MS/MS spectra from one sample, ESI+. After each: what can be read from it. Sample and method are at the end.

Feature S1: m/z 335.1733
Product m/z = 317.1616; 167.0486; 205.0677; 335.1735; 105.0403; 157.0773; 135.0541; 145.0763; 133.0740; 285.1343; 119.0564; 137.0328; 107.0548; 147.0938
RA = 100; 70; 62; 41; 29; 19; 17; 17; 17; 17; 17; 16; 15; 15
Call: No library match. No confident formula. Precursor loses H2O to 317.1616. By mass alone: 145.0763 C9H9N2+. RT 4.6 min.

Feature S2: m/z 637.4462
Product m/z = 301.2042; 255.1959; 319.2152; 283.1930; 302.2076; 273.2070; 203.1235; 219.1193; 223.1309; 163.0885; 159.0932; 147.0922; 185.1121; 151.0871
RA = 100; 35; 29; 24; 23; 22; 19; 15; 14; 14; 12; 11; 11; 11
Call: Ion formula probably C40H61O6+. Some main peaks are unassigned, so the spectrum may be mixed. RT 4.8 min.

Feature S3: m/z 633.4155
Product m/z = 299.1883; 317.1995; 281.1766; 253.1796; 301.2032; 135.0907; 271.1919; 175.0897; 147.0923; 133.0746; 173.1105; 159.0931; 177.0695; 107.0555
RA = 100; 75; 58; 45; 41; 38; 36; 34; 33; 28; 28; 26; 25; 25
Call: Ion formula probably C40H57O6+. Another ion of the same compound would help confirm this. Some main peaks are unassigned, so the spectrum may be mixed. RT 4.9 min.

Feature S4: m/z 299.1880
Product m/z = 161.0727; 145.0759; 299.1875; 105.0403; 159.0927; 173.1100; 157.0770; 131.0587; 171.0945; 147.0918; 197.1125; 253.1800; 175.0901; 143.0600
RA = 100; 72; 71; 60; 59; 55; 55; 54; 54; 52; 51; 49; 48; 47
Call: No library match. No confident formula. By mass alone: 147.0918 C9H11N2+, 145.0759 C9H9N2+, 143.0600 C9H7N2+. RT 4.9 min.

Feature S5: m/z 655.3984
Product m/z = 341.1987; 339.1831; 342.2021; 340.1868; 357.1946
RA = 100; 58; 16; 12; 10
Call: Ion formula probably C40H56NaO6+. RT 4.9 min.

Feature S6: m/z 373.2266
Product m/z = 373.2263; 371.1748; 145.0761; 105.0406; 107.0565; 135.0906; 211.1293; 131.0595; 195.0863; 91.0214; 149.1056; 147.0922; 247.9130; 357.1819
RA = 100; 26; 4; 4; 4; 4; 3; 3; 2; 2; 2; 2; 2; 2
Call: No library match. No confident formula. By mass alone: 147.0922 C9H11N2+, 145.0761 C9H9N2+. RT 4.9 min.

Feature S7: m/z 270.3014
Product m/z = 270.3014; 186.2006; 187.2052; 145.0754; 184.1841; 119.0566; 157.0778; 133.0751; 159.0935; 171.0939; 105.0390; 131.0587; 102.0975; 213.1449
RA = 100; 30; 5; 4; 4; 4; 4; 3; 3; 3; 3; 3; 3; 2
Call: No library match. No confident formula. RT 4.9 min.

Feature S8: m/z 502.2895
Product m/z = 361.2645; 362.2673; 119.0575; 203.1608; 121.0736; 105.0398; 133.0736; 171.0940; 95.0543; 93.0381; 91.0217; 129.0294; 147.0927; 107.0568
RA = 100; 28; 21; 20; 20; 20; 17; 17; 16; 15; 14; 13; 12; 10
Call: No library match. No confident formula. RT 5.0 min.

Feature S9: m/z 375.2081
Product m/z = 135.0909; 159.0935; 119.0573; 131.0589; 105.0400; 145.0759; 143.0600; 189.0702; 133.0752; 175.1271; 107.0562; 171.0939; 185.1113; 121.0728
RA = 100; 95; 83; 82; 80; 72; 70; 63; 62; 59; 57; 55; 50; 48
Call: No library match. No confident formula. By mass alone: 145.0759 C9H9N2+, 143.0600 C9H7N2+. RT 5.1 min.

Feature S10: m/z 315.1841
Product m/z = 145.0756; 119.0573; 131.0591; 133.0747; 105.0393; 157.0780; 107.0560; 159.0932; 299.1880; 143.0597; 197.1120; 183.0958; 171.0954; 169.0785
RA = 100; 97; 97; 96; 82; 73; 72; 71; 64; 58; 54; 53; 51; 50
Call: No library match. No confident formula. By mass alone: 145.0756 C9H9N2+. RT 5.1 min.

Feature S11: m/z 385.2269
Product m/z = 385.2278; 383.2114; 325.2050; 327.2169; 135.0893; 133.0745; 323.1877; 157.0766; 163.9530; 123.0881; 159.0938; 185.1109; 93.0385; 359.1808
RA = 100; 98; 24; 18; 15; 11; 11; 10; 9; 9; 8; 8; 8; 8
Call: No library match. No confident formula. Precursor loses C2H4O2 to 325.2050. RT 5.1 min.

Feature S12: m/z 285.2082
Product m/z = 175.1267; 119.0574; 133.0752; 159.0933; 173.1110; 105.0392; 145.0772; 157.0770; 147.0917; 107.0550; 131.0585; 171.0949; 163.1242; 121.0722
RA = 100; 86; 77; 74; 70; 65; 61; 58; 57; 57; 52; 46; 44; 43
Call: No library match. No confident formula. By mass alone: 147.0917 C9H11N2+. RT 5.1 min.

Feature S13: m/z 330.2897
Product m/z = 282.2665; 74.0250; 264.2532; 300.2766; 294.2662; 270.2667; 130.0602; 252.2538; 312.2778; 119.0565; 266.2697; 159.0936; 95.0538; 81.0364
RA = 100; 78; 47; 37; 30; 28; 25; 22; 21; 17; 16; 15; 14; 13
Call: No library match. No confident formula. Precursor loses H2O to 312.2778. RT 5.2 min.

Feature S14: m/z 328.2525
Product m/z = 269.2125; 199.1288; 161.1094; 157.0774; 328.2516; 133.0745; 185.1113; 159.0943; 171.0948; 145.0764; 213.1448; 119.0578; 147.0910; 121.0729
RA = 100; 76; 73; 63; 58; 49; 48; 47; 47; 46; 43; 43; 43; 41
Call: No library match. No confident formula. RT 5.2 min.

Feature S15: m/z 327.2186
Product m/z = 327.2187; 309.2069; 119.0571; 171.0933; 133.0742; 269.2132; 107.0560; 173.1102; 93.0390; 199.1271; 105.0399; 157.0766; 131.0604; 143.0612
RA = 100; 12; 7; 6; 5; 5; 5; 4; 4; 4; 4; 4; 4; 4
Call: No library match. No confident formula. Precursor loses H2O to 309.2069. By mass alone: 131.0604 C8H7N2+. RT 5.3 min.

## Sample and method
Organism: Sarcophyton glaucum
Acquired on: maXis
Setting: KB Channel
Latitude and longitude as deposited: 7.31 N, 134.52 E
Method: C18 reverse phase, ESI positive, maXis
Material: soft coral crude extract
Strain: S. glaucum clade F
Extract: dichloromethane-methanol (1:1)
Project: Sarcophyton coral samples from Palau
Keywords: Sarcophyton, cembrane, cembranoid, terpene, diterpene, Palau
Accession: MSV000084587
